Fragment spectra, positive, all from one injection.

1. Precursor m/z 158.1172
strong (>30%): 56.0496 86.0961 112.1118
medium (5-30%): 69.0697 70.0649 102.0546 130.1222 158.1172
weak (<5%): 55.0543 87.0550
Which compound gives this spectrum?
C8H16NO2+; most likely C8H15NO2 as [M+H]+. No structure assigned. A better scan would help confirm this. Observed at 8.9 min.
Ranked candidates for C8H15NO2 [M+H]+: 2-(ethenylamino)-4-methylpentanoic acid, C=CNC(CC(C)C)C(=O)O, p=0.10 | 2-methyl-4-(2-methylpropyl)-1,3-oxazolidin-5-one, CC(C)CC1NC(C)OC1=O, p=0.03 | not listed, p=0.87
Fragment ions: 158.1172 C8H16NO2+ precursor | 130.1222 C7H16NO+ loss of CO | 112.1118 C7H14N+ loss of CH2O2 | 102.0546 C4H8NO2+ loss of C4H8 | 86.0961 C5H12N+ loss of C3H4O2 | 70.0649 C4H8N+ loss of C4H8O2 | 69.0697 C5H9+ loss of C3H7NO2 | 56.0496 C3H6N+

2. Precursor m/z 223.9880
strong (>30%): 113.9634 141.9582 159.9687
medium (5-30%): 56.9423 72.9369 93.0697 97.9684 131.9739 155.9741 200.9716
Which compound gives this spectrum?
Likely inorganic or metal-containing ion. Observed at 8.9 min.

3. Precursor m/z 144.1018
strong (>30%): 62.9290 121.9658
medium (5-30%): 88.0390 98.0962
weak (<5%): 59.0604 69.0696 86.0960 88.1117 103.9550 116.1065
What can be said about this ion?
Tentative composition C7H14NO2+. Much of the strong signal is not assigned to this ion. Observed at 8.9 min.

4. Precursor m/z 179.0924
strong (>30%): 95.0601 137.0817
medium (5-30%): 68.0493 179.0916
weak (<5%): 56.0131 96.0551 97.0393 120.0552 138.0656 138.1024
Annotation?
Tentative composition C8H11N4O+. A better scan would help confirm this. Observed at 8.9 min.
Fragment ions: 179.0916 C8H11N4O+ precursor | 138.0656 C6H8N3O+ loss of C2H3N | 137.0817 C6H9N4+ loss of C2H2O | 120.0552 C6H6N3+ loss of C2H5NO | 97.0393 C4H5N2O+ loss of C4H6N2 | 96.0551 C4H6N3+ loss of C4H5NO | 95.0601 C5H7N2+ loss of C3H4N2O | 68.0493 C4H6N+ | 56.0131 C2H2NO+

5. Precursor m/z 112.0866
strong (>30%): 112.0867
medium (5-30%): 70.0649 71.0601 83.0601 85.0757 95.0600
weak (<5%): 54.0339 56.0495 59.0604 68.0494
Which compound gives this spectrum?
The ion is C5H10N3+. A better scan would help confirm this. Observed at 8.9 min.
Fragment ions: 112.0867 C5H10N3+ precursor | 95.0600 C5H7N2+ loss of NH3 | 85.0757 C4H9N2+ loss of HCN | 83.0601 C4H7N2+ loss of CH3N | 71.0601 C3H7N2+ loss of C2H3N | 70.0649 C4H8N+ loss of CH2N2 | 68.0494 C4H6N+ loss of CH4N2 | 59.0604 C2H7N2+ loss of C3H3N | 56.0495 C3H6N+ loss of C2H4N2 | 54.0339 C3H4N+ loss of C2H6N2

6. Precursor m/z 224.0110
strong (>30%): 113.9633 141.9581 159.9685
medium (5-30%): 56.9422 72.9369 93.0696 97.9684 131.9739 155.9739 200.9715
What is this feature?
Likely inorganic or metal-containing ion. Observed at 8.9 min.

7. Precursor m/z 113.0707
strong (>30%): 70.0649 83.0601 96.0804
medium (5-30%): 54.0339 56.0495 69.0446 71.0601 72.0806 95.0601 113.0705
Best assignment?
C5H9N2O+; most likely C5H8N2O as [M+H]+. No structure assigned. Observed at 8.9 min.
Fragment ions: 113.0705 C5H9N2O+ precursor | 95.0601 C5H7N2+ loss of H2O | 83.0601 C4H7N2+ loss of CH2O | 71.0601 C3H7N2+ loss of C2H2O | 70.0649 C4H8N+ loss of HNCO | 69.0446 C3H5N2+ loss of C2H4O | 56.0495 C3H6N+ loss of C2H3NO | 54.0339 C3H4N+ loss of C2H5NO

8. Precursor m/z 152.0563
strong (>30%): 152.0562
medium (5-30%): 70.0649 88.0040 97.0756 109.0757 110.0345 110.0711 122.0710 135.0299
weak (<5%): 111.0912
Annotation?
The ion is C5H6N5O+. Observed at 9.0 min.

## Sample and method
Mass spectrometer: Q Exactive
Run type: blank
Data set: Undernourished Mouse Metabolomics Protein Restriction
